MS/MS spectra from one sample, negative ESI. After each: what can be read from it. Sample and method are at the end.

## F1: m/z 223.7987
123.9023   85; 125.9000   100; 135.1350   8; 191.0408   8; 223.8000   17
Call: Reads as inorganic or metal-containing ion. Retention time: 7.0 min. Collision energy 77.

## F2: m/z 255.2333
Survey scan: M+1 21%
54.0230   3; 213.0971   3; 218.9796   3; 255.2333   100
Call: Ion formula probably C16H31O2-. Retention time: 7.0 min. Collision energy 77.

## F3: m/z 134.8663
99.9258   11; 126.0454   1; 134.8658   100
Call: Reads as inorganic or metal-containing ion. This scan alone may not settle the call. The spectrum may be mixed. Retention time: 7.0 min. Collision energy 77.

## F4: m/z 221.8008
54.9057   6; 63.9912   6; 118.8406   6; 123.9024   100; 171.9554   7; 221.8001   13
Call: Reads as inorganic or metal-containing ion. Retention time: 7.0 min. Collision energy 77.

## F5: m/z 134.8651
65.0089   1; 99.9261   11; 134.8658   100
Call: Reads as inorganic or metal-containing ion. This scan alone may not settle the call. The spectrum may be mixed. Retention time: 7.0 min. Collision energy 77.

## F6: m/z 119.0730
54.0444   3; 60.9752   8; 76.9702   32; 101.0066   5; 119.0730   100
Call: Reads as inorganic or metal-containing ion. Retention time: 7.1 min. Collision energy 77.

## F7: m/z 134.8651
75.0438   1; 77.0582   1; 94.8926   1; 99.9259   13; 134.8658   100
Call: Reads as inorganic or metal-containing ion. The spectrum may be mixed. Retention time: 7.0 min. Collision energy 77.

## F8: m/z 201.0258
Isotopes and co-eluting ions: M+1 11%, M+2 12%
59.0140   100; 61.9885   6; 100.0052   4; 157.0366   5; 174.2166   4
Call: Tentative formulas, best first: C5H13O4S2-, score 0.20. Retention time: 7.0 min. Collision energy 77.

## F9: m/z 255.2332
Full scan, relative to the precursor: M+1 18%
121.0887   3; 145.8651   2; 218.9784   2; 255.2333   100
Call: Ion formula probably C16H31O2-. Retention time: 7.0 min. Collision energy 77.

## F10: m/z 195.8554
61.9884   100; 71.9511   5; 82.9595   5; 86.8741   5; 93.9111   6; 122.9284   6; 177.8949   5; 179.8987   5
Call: Reads as inorganic or metal-containing ion. Retention time: 7.0 min. Collision energy 77.

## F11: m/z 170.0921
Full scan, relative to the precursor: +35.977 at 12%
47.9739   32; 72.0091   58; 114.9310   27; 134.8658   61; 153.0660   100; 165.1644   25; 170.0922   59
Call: Mass differences fit NH3 to 153.0660. Retention time: 7.0 min. Collision energy 77.

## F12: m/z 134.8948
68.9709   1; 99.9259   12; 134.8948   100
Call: Reads as inorganic or metal-containing ion. This scan alone may not settle the call. Retention time: 7.0 min. Collision energy 77.

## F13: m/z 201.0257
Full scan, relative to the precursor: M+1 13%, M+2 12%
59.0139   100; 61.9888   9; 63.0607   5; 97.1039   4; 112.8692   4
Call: Tentative formulas, best first: C5H13O4S2-, score 0.11. Retention time: 7.0 min. Collision energy 77.

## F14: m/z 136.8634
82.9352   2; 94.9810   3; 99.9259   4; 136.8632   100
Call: Reads as inorganic or metal-containing ion. This scan alone may not settle the call. The spectrum may be mixed. Retention time: 7.1 min. Collision energy 77.

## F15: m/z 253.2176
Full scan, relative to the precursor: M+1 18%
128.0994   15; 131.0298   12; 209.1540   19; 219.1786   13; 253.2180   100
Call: Ion C16H29O2-, likely [M-H]- of C16H30O2; structure open. Retention time: 7.0 min. Collision energy 77.

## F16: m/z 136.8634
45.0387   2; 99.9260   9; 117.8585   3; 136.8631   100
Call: Reads as inorganic or metal-containing ion. This scan alone may not settle the call. The spectrum may be mixed. Retention time: 7.0 min. Collision energy 77.

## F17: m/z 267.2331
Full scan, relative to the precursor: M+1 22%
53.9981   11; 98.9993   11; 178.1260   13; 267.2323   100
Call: Ion formula probably C17H31O2-. Retention time: 7.1 min. Collision energy 77.

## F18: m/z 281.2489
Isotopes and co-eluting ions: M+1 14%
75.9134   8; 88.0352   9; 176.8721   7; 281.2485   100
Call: The ion is C18H33O2-. Retention time: 7.0 min. Collision energy 77.

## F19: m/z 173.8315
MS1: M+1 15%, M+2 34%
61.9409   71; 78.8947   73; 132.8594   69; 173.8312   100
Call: Reads as inorganic or metal-containing ion. This scan alone may not settle the call. Retention time: 7.0 min. Collision energy 77.

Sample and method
Sample origin: Escherichia coli
Acquired on: Thermo Orbitrap Exploris 240
Preparation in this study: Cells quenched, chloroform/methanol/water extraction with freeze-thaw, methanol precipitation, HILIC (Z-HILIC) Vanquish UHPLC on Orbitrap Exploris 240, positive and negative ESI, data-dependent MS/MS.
Strain: clinical isolate
Time: 4 h
Material: bacterial cell pellet
Treatment: untreated growth control
Data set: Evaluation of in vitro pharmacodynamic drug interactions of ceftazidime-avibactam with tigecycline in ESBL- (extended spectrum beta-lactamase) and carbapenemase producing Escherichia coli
